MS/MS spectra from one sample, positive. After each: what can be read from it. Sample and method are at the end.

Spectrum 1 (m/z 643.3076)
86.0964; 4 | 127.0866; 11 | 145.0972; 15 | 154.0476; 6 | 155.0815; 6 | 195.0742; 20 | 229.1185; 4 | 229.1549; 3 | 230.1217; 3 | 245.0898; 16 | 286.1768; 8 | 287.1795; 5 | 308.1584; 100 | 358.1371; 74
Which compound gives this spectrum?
Low-mass fragments fit 155.0815 C7H11N2O2+, 145.0972 C6H13N2O2+, 127.0866 C6H11N2O+. Ranked ion formulas (unconfirmed): C30H47N2O13+, score 0.40. It comes off at 146 s.

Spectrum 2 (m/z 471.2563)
70.0650; 100 <C4H8N+> | 72.0806; 21 <C4H10N+> | 86.0963; 27 <C5H12N+> | 127.0865; 82 <C6H11N2O+> | 141.1022; 11 <C7H13N2O+> | 155.0814; 51 <C7H11N2O2+> | 169.0973; 12 <C8H13N2O2+> | 183.1494; 15 <C10H19N2O+> | 187.1078; 53 <C8H15N2O3+> | 221.1287; 12 <C12H17N2O2+> | 226.1189; 12 <C10H16N3O3+> | 244.1294; 19 <C10H18N3O4+> | 249.1237; 12 <C13H17N2O3+> | 343.1979; 10 <C15H27N4O5+>
Best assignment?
Ion C20H35N6O7+, likely [M+H]+ of C20H34N6O7; structure open. Class: Polypeptides. It comes off at 146 s.

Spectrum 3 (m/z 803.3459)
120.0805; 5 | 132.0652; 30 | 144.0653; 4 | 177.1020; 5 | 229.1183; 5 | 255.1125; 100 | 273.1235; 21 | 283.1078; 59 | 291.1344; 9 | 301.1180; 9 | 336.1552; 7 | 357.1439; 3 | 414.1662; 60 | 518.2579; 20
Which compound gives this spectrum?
Low-mass fragments fit 132.0652 C5H10NO3+, 120.0805 C8H10N+. It comes off at 146 s.

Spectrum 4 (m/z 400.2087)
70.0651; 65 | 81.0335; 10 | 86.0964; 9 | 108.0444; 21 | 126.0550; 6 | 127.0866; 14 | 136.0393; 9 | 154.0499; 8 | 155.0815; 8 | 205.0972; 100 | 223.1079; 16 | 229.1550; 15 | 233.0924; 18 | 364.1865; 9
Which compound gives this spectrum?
Ranked ion formulas (unconfirmed): C18H30N3O7+, score 0.57. If right, neutral C18H29N3O7, [M+H]+. Assuming C18H30N3O7+: fragments: 364.1865 C18H26N3O5+, 229.1550 C11H21N2O3+, 223.1079 C11H15N2O3+, 205.0972 C11H13N2O2+, 155.0815 C7H11N2O2+, 154.0499 C7H8NO3+, 136.0393 C7H6NO2+, 127.0866 C6H11N2O+, 126.0550 C6H8NO2+, 108.0444 C6H6NO+, 86.0964 C5H12N+, 81.0335 C5H5O+, 70.0651 C4H8N+. It comes off at 153 s.

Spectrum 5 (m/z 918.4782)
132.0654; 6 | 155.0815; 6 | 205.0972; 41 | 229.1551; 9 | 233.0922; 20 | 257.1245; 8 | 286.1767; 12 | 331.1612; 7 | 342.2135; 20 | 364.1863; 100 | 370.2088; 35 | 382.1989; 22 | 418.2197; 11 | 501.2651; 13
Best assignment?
Low-mass fragments fit 155.0815 C7H11N2O2+, 132.0654 C5H10NO3+. It comes off at 154 s.

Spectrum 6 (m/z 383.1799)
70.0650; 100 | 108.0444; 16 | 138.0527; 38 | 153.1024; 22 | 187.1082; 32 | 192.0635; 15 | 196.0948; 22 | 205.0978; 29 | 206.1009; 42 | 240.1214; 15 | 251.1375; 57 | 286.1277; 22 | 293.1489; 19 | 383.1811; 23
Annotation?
Losses from the precursor: C5H8O4 to 251.1375. Low-mass fragments fit 153.1024 C8H13N2O+, 108.0444 C6H6NO+, 70.0650 C4H8N+. It comes off at 155 s.

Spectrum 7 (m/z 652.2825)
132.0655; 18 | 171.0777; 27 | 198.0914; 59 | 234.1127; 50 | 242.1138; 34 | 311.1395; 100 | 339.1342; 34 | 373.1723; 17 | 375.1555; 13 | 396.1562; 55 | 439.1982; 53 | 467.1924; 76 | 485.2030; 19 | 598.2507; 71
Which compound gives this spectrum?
Losses from the precursor: 3 H2O to 598.2507. Low-mass fragments fit 132.0655 C5H10NO3+. It comes off at 158 s.

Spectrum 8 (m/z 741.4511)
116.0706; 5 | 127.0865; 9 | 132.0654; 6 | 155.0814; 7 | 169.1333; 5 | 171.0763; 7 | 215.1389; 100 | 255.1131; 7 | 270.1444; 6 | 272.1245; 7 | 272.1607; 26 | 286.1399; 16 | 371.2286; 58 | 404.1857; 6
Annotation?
The ion at 371.2286 would be the monomer if this is a proton-bound dimer. Low-mass fragments fit 171.0763 C7H11N2O3+, 155.0814 C7H11N2O2+, 132.0654 C5H10NO3+, 127.0865 C6H11N2O+. It comes off at 159 s.

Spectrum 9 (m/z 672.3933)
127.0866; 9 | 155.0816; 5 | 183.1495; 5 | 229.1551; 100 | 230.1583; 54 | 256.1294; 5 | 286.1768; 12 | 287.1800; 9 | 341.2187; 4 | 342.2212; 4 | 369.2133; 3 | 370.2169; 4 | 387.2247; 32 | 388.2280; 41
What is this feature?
Low-mass fragments fit 155.0816 C7H11N2O2+, 127.0866 C6H11N2O+. It comes off at 163 s.

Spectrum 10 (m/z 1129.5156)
120.0804; 18 <C8H10N+> | 132.0652; 17 <C5H10NO3+> | 176.1029; 7 <C6H14N3O3+> | 203.1176; 9 <C12H15N2O+> | 231.1127; 7 <C13H15N2O2+> | 269.1246; 19 <C11H17N4O4+> | 279.1343; 14 | 332.1604; 13 <C17H22N3O4+> | 388.1986; 23 | 389.1838; 9 | 406.2090; 36 | 416.1936; 38 | 434.2040; 100 | 565.2617; 31
What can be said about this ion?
Ion C50H73N12O18+, likely [2M+H]+ of C25H36N6O9; structure open. This ion alone may not settle the call. It comes off at 170 s.

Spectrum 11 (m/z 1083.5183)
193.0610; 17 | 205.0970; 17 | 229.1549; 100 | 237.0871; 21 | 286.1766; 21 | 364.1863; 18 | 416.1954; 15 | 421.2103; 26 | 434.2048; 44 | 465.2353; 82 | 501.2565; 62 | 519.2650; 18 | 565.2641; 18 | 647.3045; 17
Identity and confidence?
Unassigned. It comes off at 170 s.

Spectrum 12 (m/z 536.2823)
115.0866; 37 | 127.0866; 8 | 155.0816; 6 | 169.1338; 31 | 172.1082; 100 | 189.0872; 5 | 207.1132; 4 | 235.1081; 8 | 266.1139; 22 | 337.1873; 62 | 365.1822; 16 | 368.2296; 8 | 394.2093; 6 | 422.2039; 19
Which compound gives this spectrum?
Low-mass fragments fit 172.1082 C7H14N3O2+, 169.1338 C9H17N2O+, 155.0816 C7H11N2O2+, 127.0866 C6H11N2O+, 115.0866 C5H11N2O+. Ranked ion formulas (unconfirmed): C23H42N3O11+, score 0.08. It comes off at 171 s.

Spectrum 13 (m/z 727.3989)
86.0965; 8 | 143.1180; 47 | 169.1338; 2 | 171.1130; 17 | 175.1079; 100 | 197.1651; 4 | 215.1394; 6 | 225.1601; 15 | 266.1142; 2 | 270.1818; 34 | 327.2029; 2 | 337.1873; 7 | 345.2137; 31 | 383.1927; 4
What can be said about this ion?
Low-mass fragments fit 171.1130 C8H15N2O2+, 143.1180 C7H15N2O+, 86.0965 C5H12N+. It comes off at 172 s.

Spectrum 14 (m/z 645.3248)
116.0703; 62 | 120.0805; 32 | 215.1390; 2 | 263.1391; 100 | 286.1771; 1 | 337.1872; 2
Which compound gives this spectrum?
Low-mass fragments fit 120.0805 C8H10N+, 116.0703 C5H10NO2+. It comes off at 172 s.

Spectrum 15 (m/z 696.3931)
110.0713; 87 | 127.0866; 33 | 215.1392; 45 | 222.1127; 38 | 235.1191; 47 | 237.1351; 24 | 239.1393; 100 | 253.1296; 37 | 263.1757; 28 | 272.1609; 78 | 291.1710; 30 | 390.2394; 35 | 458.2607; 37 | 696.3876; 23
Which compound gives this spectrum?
Low-mass fragments fit 127.0866 C6H11N2O+, 110.0713 C5H8N3+. It comes off at 173 s.

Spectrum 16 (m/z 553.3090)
86.0963; 20 <C5H12N+> | 112.0868; 6 <C5H10N3+> | 115.0865; 14 <C5H11N2O+> | 127.0865; 37 <C6H11N2O+> | 140.0817; 21 <C6H10N3O+> | 155.0813; 20 <C7H11N2O2+> | 158.0924; 14 <C6H12N3O2+> | 175.1190; 17 <C6H15N4O2+> | 212.1394; 15 <C10H18N3O2+> | 229.1183; 60 <C10H17N2O4+> | 255.1451; 100 <C11H19N4O3+> | 272.1720; 13 <C11H22N5O3+> | 286.1398; 15 <C12H20N3O5+> | 553.3071; 78 <precursor>
Which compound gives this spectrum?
Best ion formula, uncertain: C24H41N8O7+. It comes off at 174 s.

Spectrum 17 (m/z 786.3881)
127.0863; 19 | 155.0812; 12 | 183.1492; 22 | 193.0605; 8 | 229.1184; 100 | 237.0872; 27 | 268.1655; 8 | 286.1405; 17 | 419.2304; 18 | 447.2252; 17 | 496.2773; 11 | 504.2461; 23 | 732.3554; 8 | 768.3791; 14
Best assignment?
Losses from the precursor: H2O to 768.3791. Low-mass fragments fit 127.0863 C6H11N2O+. It comes off at 175 s.

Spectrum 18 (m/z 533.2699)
84.0804; 7 <C5H10N+> | 127.0861; 15 <C6H11N2O+> | 132.0651; 7 <C5H10NO3+> | 155.0810; 8 <C7H11N2O2+> | 229.1179; 8 | 229.1544; 8 <C11H21N2O3+> | 235.1078; 7 <C12H15N2O3+> | 249.1237; 5 <C13H17N2O3+> | 262.1525; 5 <C12H21N3NaO2+> | 266.1110; 6 <C10H17N3NaO4+> | 348.1916; 6 <C18H26N3O4+> | 365.1794; 18 | 462.2321; 66 <C20H33N5NaO6+ (C3H5NO lost)> | 533.2688; 100 <precursor>
Identity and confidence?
Ion C23H38N6NaO7+, likely [M+Na]+ of C23H38N6O7; structure open. This scan alone may not settle the call. It comes off at 175 s.

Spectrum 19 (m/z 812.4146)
127.0862; 28 <C6H11N2O+> | 155.0811; 22 <C7H11N2O2+> | 171.0761; 41 <C7H11N2O3+> | 173.0918; 35 <C7H13N2O3+> | 242.1134; 100 <C10H16N3O4+> | 313.1870; 53 | 341.1818; 61 | 398.2039; 23 | 440.2505; 79 | 513.2657; 79 | 527.2461; 20 | 541.2609; 30 | 640.3292; 67 <C28H46N7O10+> | 812.4125; 58 <precursor>
What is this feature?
Best ion formula, uncertain: C35H58N9O13+. It comes off at 177 s.

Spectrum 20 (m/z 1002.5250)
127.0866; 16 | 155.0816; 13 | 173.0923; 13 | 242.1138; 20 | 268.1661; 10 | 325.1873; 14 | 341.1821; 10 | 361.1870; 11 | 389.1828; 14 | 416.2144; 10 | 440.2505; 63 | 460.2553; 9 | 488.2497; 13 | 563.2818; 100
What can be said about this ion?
Low-mass fragments fit 173.0923 C7H13N2O3+, 155.0816 C7H11N2O2+, 127.0866 C6H11N2O+. It comes off at 177 s.

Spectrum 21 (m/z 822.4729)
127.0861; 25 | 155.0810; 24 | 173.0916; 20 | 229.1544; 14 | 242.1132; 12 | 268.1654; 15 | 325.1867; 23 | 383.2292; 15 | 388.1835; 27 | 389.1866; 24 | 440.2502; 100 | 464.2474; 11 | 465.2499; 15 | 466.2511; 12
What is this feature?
Low-mass fragments fit 173.0916 C7H13N2O3+. It comes off at 179 s.

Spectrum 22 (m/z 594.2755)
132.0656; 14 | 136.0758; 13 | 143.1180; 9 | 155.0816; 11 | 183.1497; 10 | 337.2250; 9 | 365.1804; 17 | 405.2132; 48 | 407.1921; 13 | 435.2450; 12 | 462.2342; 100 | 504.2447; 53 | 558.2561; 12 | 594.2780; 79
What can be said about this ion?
Losses from the precursor: C5H8O4 to 462.2342. Low-mass fragments fit 155.0816 C7H11N2O2+, 143.1180 C7H15N2O+, 136.0758 C8H10NO+, 132.0656 C5H10NO3+. It comes off at 179 s.

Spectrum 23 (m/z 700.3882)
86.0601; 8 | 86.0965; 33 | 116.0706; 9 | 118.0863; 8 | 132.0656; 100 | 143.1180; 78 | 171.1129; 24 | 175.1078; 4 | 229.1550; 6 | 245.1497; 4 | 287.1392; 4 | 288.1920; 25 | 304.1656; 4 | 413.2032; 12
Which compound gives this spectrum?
Low-mass fragments fit 171.1129 C8H15N2O2+, 143.1180 C7H15N2O+, 132.0656 C5H10NO3+, 118.0863 C5H12NO2+, 116.0706 C5H10NO2+, 86.0965 C5H12N+, 86.0601 C4H8NO+. Ranked ion formulas (unconfirmed): C40H51FN5O5+, score 0.25. It comes off at 179 s.

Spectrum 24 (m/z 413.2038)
68.0495; 3 | 86.0602; 19 <C4H8NO+> | 86.0965; 27 <C5H12N+> | 132.0658; 100 <C5H10NO3+> | 169.0614; 1 | 245.1510; 1
Which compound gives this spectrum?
Ion C18H29N4O7+, likely [M+H]+ of C18H28N4O7; structure open. It comes off at 182 s.

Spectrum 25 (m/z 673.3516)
86.0597; 2 | 86.0961; 2 | 116.0703; 62 <C5H10NO2+> | 120.0805; 33 <C8H10N+> | 132.0652; 11 <C5H10NO3+> | 171.0764; 3 | 244.1293; 2 | 263.1392; 100 <C14H19N2O3+> | 270.1452; 2 | 271.1481; 2 | 272.1765; 2 | 358.1721; 2 | 504.2500; 2 | 505.2516; 3
What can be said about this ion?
Best ion formula, uncertain: C28H49N8O11+. This scan alone may not settle the call. It comes off at 182 s.

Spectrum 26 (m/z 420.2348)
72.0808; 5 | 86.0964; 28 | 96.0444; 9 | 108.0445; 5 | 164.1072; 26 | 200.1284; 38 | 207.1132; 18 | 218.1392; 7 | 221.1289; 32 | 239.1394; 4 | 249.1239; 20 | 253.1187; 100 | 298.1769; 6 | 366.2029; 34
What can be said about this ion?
Losses from the precursor: 3 H2O to 366.2029. Low-mass fragments fit 164.1072 C10H14NO+, 108.0445 C6H6NO+, 96.0444 C5H6NO+, 86.0964 C5H12N+. It comes off at 185 s.

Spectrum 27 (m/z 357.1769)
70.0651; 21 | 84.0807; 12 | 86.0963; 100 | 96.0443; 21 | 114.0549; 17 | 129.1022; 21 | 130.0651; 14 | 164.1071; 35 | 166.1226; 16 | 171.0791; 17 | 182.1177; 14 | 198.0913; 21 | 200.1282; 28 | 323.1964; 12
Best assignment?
Low-mass fragments fit 166.1226 C10H16NO+, 164.1071 C10H14NO+, 130.0651 C9H8N+, 129.1022 C6H13N2O+, 114.0549 C5H8NO2+, 96.0443 C5H6NO+, 86.0963 C5H12N+, 84.0807 C5H10N+, 70.0651 C4H8N+. Ranked ion formulas (unconfirmed): C15H25N4O6+, score 0.38. It comes off at 186 s.

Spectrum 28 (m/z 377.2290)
70.0651; 77 <C4H8N+> | 86.0964; 62 <C5H12N+> | 96.0443; 36 <C5H6NO+> | 114.0550; 20 <C5H8NO2+> | 116.0706; 25 <C5H10NO2+> | 120.0808; 33 <C8H10N+> | 164.1071; 84 <C10H14NO+> | 166.1228; 38 <C10H16NO+> | 173.0923; 77 <C7H13N2O3+> | 182.1178; 30 <C10H16NO2+> | 198.0915; 36 <C13H12NO+> | 200.1283; 100 <C10H18NO3+> | 234.1128; 61 | 323.1967; 76 <C17H27N2O4+ (3 H2O lost)>
Which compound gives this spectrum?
Ion C17H33N2O7+, likely [M+H]+ of C17H32N2O7; structure open. It comes off at 186 s.

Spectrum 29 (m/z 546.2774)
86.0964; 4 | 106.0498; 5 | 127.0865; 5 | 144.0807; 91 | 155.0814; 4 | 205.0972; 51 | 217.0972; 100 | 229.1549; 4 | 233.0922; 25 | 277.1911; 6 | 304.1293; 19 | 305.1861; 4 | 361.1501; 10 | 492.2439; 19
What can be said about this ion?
Losses from the precursor: 3 H2O to 492.2439. Low-mass fragments fit 144.0807 C10H10N+. It comes off at 186 s.

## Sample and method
Organism: Burkholderia
Acquired on: Orbitrap ID-X
This injection: extract: butanol; medium: 2S4G; method: Orbitrap ID-X LC-MS/MS
Project: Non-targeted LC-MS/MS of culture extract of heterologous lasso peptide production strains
